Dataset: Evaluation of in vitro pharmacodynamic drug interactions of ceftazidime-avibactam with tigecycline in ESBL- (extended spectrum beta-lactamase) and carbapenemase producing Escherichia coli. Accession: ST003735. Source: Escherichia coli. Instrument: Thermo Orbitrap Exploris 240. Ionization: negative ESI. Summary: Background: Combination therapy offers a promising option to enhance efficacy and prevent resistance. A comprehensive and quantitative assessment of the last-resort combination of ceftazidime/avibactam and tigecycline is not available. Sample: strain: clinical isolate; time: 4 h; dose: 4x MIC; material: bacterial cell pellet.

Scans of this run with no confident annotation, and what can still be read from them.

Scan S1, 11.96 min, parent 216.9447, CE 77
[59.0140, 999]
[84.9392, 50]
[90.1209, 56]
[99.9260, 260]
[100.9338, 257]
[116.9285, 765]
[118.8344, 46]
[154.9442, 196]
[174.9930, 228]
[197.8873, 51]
Likely inorganic or metal-containing ion. The spectrum may be mixed.

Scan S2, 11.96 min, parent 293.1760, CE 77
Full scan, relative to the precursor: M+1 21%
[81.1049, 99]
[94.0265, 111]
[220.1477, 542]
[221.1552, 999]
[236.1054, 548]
Candidate ion formulas, none certain: C17H25O4-, score 0.89. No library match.

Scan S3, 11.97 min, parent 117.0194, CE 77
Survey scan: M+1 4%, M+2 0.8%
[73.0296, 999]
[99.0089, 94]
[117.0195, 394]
Tentatively Succinic acid, O=C(O)CCC(=O)O or a related isomer (C4H6O4, [M-H]-).
Candidates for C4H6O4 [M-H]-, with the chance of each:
- Succinic acid, O=C(O)CCC(=O)O: 44%
- other: 56%
Peaks:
- 117.0195: precursor
- 99.0089: C4H3O3- loss of H2O
- 73.0296: C3H5O2- loss of CO2

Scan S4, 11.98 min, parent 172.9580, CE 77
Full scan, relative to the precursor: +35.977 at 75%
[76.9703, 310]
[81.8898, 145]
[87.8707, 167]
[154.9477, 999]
Likely inorganic or metal-containing ion.

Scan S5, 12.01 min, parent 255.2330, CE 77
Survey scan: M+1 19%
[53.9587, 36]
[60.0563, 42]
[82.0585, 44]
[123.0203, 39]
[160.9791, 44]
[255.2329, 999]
Best ion formula, uncertain: C16H31O2-.

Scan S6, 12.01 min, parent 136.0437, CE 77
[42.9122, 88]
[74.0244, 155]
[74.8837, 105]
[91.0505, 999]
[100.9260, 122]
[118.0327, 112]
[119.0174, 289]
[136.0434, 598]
Best ion formula, uncertain: C4H10NO2S-.

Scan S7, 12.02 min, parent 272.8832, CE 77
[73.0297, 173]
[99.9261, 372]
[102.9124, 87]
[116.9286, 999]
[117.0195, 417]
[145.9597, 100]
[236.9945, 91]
Likely inorganic or metal-containing ion.

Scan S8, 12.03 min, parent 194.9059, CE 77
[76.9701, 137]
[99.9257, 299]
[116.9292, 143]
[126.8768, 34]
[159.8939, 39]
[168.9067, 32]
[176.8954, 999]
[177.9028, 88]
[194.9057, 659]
Likely inorganic or metal-containing ion.

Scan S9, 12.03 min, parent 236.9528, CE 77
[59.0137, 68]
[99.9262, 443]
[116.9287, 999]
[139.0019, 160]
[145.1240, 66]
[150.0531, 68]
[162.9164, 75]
Formula: undetermined. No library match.

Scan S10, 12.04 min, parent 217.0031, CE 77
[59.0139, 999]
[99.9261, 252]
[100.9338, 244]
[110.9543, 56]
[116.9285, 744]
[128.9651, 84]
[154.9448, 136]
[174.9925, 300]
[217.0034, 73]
Neutral losses: C2H2O to 174.9925. Formula: undetermined. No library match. The spectrum may be mixed.

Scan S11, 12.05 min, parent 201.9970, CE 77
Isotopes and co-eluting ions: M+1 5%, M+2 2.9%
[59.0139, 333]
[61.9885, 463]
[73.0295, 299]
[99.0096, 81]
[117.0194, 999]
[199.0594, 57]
Formula: undetermined. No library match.

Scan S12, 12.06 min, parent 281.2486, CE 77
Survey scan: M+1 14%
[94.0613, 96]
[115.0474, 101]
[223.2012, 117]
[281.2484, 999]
Ion formula C18H33O2-; adduct and structure open.

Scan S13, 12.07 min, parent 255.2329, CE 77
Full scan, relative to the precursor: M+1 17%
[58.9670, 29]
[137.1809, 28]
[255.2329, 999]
Best ion formula, uncertain: C16H31O2-. This scan alone may not settle the call.

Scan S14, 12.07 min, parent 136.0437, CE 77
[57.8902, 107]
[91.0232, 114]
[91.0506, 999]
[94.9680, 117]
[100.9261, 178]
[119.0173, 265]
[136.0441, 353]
Best ion formula, uncertain: C4H10NO2S-.

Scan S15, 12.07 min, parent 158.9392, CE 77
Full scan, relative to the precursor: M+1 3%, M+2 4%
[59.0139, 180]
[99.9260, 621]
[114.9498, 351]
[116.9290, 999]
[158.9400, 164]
Likely inorganic or metal-containing ion.

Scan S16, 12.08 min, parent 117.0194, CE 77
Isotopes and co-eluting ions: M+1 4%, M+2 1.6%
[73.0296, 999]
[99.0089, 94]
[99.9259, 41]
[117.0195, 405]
Tentatively Succinic acid, O=C(O)CCC(=O)O (C4H6O4, [M-H]-).
Candidates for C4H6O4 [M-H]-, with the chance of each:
- Succinic acid, O=C(O)CCC(=O)O: 59%
- other: 41%
Peaks:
- 117.0195: precursor
- 99.0089: C4H3O3- loss of H2O
- 73.0296: C3H5O2- loss of CO2

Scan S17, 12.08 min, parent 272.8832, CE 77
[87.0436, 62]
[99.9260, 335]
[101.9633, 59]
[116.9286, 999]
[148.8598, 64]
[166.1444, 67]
Likely inorganic or metal-containing ion.

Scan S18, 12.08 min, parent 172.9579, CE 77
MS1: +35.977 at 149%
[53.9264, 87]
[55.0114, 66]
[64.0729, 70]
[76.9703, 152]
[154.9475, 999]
Likely inorganic or metal-containing ion.

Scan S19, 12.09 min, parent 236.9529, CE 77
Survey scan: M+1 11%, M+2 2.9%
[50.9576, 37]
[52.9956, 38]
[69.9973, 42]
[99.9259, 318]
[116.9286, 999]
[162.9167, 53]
Likely metal adduct ion.

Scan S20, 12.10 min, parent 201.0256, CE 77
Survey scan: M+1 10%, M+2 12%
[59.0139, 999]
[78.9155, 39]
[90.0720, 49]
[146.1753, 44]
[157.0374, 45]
Candidate ion formulas, none certain: C5H13O4S2-, score 0.10. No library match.

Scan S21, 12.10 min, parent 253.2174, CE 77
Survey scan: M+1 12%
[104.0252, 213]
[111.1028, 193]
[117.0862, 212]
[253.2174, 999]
Ion formula C16H29O2-; adduct and structure open.

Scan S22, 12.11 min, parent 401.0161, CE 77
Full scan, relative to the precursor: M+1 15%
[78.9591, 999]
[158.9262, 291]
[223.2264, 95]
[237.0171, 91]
Likely TDP, Cc1cn(C2CC(O)C(COP(=O)(O)OP(=O)(O)O)O2)c(=O)[nH]c1=O or a close isomer (C10H16N2O11P2, [M-H]-).
Candidates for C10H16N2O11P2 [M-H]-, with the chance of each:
- TDP, Cc1cn(C2CC(O)C(COP(=O)(O)OP(=O)(O)O)O2)c(=O)[nH]c1=O: 48%
- Thymidine-3',5'-diphosphate, Cc1cn(C2CC(OP(=O)(O)O)C(COP(=O)(O)O)O2)c(=O)[nH]c1=O: 19%
- Cc1cn(C2CC(OP(=O)(O)OP(=O)(O)O)C(CO)O2)c(=O)[nH]c1=O: 18%
- other: 15%
Peaks:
- 237.0171: C7H10O7P- loss of C3H5N2O4P
- 78.9591: O3P-

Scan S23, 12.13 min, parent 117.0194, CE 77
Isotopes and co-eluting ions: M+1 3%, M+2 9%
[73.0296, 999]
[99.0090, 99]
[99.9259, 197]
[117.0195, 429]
Tentatively Succinic acid, O=C(O)CCC(=O)O (C4H6O4, [M-H]-).
Candidates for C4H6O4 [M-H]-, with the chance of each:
- Succinic acid, O=C(O)CCC(=O)O: 60%
- other: 40%
Peaks:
- 117.0195: precursor
- 99.0090: C4H3O3- loss of H2O
- 73.0296: C3H5O2- loss of CO2

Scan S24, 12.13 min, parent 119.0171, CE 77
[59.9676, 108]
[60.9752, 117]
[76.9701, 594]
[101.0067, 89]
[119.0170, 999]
Best ion formula, uncertain: C4H7O2S-. Likely class: Sulfonyls.
Peaks:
- 119.0170: precursor
- 101.0067: C4H5OS- loss of H2O
- 76.9701: CHO2S- loss of C3H6
- 60.9752: CHOS- loss of C3H6O

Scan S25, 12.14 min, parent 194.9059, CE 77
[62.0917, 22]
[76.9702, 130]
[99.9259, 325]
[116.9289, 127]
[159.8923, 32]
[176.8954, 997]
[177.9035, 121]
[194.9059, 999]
Likely inorganic or metal-containing ion.

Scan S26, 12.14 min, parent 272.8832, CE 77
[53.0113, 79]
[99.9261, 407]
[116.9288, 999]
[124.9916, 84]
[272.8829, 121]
Likely inorganic or metal-containing ion.

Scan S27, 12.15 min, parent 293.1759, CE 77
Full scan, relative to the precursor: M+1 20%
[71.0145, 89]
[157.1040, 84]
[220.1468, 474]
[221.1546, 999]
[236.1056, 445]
Candidate ion formulas, none certain: C17H25O4-, score 0.88. Under C17H25O4-: peaks explained: 221.1546 C14H21O2-, 71.0145 C3H3O2-. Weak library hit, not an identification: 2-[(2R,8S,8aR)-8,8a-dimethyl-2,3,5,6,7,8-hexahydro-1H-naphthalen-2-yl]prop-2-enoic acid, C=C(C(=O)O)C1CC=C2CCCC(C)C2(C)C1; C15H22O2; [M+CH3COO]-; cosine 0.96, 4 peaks.

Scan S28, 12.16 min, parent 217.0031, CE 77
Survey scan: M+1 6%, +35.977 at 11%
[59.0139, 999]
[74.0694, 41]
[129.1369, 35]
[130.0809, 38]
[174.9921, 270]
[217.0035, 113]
Neutral losses: C2H2O to 174.9921. Formula: undetermined. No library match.

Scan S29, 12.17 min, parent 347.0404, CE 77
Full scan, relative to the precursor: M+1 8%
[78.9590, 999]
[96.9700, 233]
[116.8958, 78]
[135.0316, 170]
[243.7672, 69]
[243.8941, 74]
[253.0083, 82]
Likely Inosine-5'-monophosphate, O=c1nc[nH]c2c1ncn2C1OC(COP(=O)(O)O)C(O)C1O (C10H13N4O8P, [M-H]-).
Candidates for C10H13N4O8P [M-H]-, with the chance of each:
- Inosine-5'-monophosphate, O=c1nc[nH]c2c1ncn2C1OC(COP(=O)(O)O)C(O)C1O: 89%
- other: 11%
Peaks:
- 135.0316: C5H3N4O-
- 96.9700: H2O4P- dihydrogen phosphate
- 78.9590: O3P- metaphosphate
